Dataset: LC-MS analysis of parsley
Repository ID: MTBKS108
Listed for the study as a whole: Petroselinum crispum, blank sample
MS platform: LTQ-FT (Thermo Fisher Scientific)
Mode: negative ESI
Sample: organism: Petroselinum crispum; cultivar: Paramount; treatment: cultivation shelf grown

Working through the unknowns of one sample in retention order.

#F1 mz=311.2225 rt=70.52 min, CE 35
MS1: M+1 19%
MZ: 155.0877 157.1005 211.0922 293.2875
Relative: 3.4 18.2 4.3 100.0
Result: Ion formula probably C18H31O4-. This scan alone may not settle the call. Some main peaks are unassigned, so the spectrum may be mixed.

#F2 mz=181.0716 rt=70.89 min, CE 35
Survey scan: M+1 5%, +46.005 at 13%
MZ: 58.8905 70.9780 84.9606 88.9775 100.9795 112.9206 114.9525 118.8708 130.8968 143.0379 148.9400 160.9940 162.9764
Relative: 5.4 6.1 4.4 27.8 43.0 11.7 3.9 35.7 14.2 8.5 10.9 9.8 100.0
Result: Ion formula probably C6H13O6-. Some main peaks are unassigned, so the spectrum may be mixed.

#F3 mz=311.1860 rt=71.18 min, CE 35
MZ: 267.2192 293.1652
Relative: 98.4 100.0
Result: Ion formula probably C17H27O5-. This scan alone may not settle the call. Some main peaks are unassigned, so the spectrum may be mixed.

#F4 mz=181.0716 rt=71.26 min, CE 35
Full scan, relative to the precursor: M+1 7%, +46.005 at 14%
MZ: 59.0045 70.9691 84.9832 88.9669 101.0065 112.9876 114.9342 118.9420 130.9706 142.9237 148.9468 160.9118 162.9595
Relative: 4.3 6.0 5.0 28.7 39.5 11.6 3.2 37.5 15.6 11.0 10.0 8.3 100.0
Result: Ion formula probably C6H13O6-. Some main peaks are unassigned, so the spectrum may be mixed.

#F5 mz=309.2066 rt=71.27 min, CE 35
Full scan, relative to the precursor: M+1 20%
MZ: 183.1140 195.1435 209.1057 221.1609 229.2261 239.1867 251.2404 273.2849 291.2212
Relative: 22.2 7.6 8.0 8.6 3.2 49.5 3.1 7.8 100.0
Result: Composition C18H29O4-; not identified further. This scan alone may not settle the call. Some main peaks are unassigned, so the spectrum may be mixed.

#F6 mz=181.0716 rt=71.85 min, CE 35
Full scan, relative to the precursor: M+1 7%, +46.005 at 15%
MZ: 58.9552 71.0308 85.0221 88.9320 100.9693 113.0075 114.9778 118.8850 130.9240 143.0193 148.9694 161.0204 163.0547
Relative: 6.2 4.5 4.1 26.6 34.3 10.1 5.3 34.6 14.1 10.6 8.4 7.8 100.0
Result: Ion formula probably C6H13O6-. This scan alone may not settle the call. Some main peaks are unassigned, so the spectrum may be mixed.

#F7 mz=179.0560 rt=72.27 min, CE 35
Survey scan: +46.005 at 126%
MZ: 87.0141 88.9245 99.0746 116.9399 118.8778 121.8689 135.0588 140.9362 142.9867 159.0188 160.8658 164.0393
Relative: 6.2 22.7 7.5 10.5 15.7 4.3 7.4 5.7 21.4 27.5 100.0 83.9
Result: Ion formula probably C6H11O6-. Some main peaks are unassigned, so the spectrum may be mixed.

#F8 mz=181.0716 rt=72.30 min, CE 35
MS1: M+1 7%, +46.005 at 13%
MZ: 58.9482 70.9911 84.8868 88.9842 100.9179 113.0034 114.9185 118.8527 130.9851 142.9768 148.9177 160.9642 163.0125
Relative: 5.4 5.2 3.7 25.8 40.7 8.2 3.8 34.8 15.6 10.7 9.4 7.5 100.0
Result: Ion formula probably C6H13O6-. Some main peaks are unassigned, so the spectrum may be mixed.

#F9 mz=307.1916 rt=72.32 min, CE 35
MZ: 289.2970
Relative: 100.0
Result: Ion formula probably C18H27O4-. Some main peaks are unassigned, so the spectrum may be mixed.

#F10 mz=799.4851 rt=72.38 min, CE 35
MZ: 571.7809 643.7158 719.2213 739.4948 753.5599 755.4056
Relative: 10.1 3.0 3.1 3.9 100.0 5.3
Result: Ion formula probably C42H71O14-. Some main peaks are unassigned, so the spectrum may be mixed.

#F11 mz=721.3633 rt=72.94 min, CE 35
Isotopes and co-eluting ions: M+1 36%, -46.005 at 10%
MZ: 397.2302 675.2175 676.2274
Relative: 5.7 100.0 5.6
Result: Ion formula probably C34H57O16-. This scan alone may not settle the call. Some main peaks are unassigned, so the spectrum may be mixed.

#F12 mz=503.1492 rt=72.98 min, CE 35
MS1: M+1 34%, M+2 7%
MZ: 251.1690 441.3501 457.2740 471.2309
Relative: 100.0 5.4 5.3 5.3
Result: Candidate ion formulas, none certain: C24H27N2O8S- (score 0.32, explains 43%). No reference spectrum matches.

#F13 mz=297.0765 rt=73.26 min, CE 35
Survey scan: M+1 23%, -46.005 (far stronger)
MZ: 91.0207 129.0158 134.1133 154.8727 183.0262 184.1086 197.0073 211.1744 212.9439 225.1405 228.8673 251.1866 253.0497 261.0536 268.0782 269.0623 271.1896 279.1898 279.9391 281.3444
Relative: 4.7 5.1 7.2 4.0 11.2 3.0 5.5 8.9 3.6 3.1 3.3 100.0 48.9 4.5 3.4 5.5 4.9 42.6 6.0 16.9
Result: Ion formula probably C17H13O5-. Some main peaks are unassigned, so the spectrum may be mixed.

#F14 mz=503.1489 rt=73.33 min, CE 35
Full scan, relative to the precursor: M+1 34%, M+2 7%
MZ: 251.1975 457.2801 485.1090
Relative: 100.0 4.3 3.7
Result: Candidate ion formulas, none certain: C24H27N2O8S- (score 0.27, explains 40%). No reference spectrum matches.

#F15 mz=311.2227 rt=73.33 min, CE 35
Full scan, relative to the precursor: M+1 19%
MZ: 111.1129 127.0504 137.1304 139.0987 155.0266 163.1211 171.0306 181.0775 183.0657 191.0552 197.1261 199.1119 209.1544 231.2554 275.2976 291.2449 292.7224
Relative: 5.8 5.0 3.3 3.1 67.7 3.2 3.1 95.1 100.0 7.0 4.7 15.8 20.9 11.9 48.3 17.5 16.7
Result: Ion formula probably C18H31O4-. Some main peaks are unassigned, so the spectrum may be mixed.

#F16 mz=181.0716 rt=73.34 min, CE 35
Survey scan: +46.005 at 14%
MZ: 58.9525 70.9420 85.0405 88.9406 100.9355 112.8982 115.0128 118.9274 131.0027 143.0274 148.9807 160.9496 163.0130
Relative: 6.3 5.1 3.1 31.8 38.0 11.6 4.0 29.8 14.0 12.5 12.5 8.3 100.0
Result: Ion formula probably C6H13O6-. Some main peaks are unassigned, so the spectrum may be mixed.

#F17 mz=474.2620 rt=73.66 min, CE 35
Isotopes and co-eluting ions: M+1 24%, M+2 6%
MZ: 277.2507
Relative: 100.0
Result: Composition C23H41NO7P-; not identified further. This scan alone may not settle the call.

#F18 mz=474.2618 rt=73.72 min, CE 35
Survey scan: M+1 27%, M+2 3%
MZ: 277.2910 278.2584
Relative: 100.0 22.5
ion: [C20H37-] -
Result: Probably LPE 18:3, C23H42NO7P, as [M-H]-. This scan alone may not settle the call.

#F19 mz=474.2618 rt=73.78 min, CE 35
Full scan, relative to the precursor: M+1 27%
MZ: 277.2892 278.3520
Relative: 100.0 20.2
ion: [C20H37-] -
Result: Probably LPE 18:3, C23H42NO7P, as [M-H]-. This scan alone may not settle the call.
